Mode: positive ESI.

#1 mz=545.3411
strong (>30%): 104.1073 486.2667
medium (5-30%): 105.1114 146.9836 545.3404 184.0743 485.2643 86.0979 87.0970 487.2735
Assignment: Precursor loses C3H9N to 486.2667. Fragments with one fitting formula: 104.1073 C5H14NO+. Elutes at 17.6 min.

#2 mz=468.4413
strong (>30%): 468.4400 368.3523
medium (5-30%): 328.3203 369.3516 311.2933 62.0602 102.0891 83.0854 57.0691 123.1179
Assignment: Likely formula C29H57NO3 ([M+H]+, ion C29H58NO3+). Elutes at 17.4 min.
Annotated peaks: 57.0691: C4H9+ | 62.0602: C2H8NO+ | 83.0854: C6H11+ | 311.2933: C20H39O2+ | 328.3203: C20H42NO2+ | 368.3523: C23H46NO2+ | 369.3516: C27H45+ loss of C2H13NO3 | 468.4400: C29H58NO3+ precursor
Ranked candidates for C29H57NO3 [M+H]+: CCCCCCCCCCCCCCCCCC(=O)OCCN1C(C)(C)CC(O)CC1(C)C: 0.39 | something else: 0.61

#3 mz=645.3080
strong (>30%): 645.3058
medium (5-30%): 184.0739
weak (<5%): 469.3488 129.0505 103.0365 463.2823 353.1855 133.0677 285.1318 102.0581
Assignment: No annotation. Elutes at 17.7 min.

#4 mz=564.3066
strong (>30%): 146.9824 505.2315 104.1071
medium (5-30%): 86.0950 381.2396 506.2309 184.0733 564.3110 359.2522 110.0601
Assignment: A weak lead: LPC 20:5, C28H48NO7P, [M+Na]+. Elutes at 17.6 min.
Annotated peaks: 104.1071: C5H14NO+ | 110.0601: C6H8NO+ | 146.9824: C2H5NaO4P+ | 505.2315: C25H39NaO7P+ loss of C3H9N | 564.3110: C28H48NNaO7P+ precursor

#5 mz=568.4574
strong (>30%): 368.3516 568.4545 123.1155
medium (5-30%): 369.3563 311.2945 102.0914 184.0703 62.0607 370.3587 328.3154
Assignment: Fragments with one fitting formula: 102.0914 C5H12NO+, 62.0607 C2H8NO+. Elutes at 17.3 min.

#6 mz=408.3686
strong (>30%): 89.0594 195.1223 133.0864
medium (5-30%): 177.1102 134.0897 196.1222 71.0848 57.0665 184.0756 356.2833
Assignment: Tentatively 2-[2-[2-(2-tetradecoxyethoxy)ethoxy]ethoxy]ethanol, CCCCCCCCCCCCCCOCCOCCOCCOCCO or a related isomer (C22H46O5, [M+NH4]+). Likely class: Organooxygen compounds. Elutes at 17.3 min.
Annotated peaks: 71.0848: C5H11+ | 195.1223: C8H19O5+
Ranked candidates for C22H46O5 [M+NH4]+: 2-[2-[2-(2-tetradecoxyethoxy)ethoxy]ethoxy]ethanol, CCCCCCCCCCCCCCOCCOCCOCCOCCO: 0.61 | something else: 0.39

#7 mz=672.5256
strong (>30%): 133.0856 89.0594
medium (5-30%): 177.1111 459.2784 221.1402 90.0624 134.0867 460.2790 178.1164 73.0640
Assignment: Likely formula C34H70O11 ([M+NH4]+, ion C34H74NO11+). Elutes at 17.1 min.
Annotated peaks: 73.0640: C4H9O+ | 89.0594: C4H9O2+ | 133.0856: C6H13O3+ | 177.1111: C8H17O4+ | 221.1402: C13H19NO2+• | 459.2784: C20H43O11+
Ranked candidates for C34H70O11 [M+NH4]+: CCCCCCCCCCCCCCOCCOCCOCCOCCOCCOCCOCCOCCOCCOCCO: 0.28 | CCCCCCCCCCCCC(C)OCCOCCOCCOCCOCCOCCOCCOCCOCCOCCO (in silico): 0.05 | something else: 0.67

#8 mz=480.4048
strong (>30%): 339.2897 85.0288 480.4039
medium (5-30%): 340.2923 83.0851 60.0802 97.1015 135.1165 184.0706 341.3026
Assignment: Tentative formulas, best first: C29H54NO4+ 0.80. Under C29H54NO4+: main product ions: 341.3026 C21H41O3+, 339.2897 C21H39O3+, 135.1165 C10H15+, 97.1015 C7H13+, 85.0288 C4H5O2+, 83.0851 C6H11+, 60.0802 C3H10N+. Elutes at 17.1 min.

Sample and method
Species named by the depositors: Homo sapiens
MS platform: 6545 Q-TOF LC/MS
Study: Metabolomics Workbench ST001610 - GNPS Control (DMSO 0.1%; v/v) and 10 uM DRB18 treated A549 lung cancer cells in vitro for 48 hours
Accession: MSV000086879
